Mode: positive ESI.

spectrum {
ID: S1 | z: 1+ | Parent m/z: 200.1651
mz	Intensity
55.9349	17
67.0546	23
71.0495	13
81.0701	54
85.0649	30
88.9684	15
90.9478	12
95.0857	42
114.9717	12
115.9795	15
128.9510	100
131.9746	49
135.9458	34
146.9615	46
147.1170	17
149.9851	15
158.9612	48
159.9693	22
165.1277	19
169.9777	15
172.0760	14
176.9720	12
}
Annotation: Ion formula probably C11H22NO2+. Much of the strong signal is not assigned to this ion. RT = 264 s

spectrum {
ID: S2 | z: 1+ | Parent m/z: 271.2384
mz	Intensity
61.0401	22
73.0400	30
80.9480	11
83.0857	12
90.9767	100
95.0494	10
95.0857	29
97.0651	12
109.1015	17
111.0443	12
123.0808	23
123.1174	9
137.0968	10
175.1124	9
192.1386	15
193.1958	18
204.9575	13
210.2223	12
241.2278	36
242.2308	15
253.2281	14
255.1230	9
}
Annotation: Neutral losses: H2O to 253.2281, CH2O to 241.2278. By mass alone: 123.1174 C9H15+, 109.1015 C8H13+, 97.0651 C6H9O+, 95.0857 C7H11+, 83.0857 C6H11+, 73.0400 C2H5N2O+. Formula: undetermined. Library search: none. RT = 264 s

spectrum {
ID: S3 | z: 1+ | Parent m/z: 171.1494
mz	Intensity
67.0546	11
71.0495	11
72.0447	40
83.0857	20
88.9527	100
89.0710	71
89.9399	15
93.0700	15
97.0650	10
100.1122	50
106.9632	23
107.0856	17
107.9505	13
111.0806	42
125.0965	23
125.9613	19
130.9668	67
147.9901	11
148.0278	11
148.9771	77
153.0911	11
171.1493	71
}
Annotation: Ion formula probably C9H19N2O+. RT = 264 s

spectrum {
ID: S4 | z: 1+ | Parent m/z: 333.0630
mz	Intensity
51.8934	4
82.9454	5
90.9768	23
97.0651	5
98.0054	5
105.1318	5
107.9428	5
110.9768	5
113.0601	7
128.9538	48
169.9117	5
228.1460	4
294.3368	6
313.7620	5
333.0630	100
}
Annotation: Ion formula C12H14N4NaO4S+; adduct and structure open. Another ion of the same compound would help confirm this. RT = 266 s

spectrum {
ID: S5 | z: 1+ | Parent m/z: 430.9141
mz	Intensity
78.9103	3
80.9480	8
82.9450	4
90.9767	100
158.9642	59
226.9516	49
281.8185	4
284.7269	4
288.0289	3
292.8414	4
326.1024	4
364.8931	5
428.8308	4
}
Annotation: Reads as salt cluster ion (C6H6O12Na7+). RT = 267 s

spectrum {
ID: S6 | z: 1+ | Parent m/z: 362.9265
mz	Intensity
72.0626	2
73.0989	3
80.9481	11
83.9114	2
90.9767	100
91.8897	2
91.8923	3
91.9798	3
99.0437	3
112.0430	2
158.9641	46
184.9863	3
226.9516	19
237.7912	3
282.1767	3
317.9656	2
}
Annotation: Likely inorganic or metal-containing ion. RT = 268 s

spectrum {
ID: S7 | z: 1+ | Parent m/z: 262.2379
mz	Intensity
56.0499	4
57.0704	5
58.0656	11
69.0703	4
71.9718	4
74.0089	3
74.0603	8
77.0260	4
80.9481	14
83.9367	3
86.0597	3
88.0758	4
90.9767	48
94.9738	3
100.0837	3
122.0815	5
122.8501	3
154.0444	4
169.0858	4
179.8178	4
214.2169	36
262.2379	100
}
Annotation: Ion formula C14H32NO3+; adduct and structure open. RT = 271 s

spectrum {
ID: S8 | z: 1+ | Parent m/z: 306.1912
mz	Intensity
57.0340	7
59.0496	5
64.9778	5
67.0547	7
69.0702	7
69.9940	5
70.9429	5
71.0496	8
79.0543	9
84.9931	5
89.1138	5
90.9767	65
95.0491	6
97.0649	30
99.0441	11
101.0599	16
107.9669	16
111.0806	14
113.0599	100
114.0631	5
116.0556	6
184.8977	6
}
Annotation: Ion formula probably C14H28NO6+. RT = 274 s.
Peak formulas, by exact mass: 113.0599 C6H9O2+; 111.0806 C7H11O+; 101.0599 C5H9O2+; 99.0441 C5H7O2+; 97.0649 C6H9O+; 95.0491 C6H7O+; 84.9931 C3HO3+; 79.0543 C6H7+; 71.0496 C4H7O+; 69.0702 C5H9+; 67.0547 C5H7+; 59.0496 C3H7O+; 57.0340 C3H5O+

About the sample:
Instrument: Q Exactive
Run details: run type: blank
Project: Nicotine Feeding Response Metabolomics
Keywords: nicotine, untargetted metabolomics
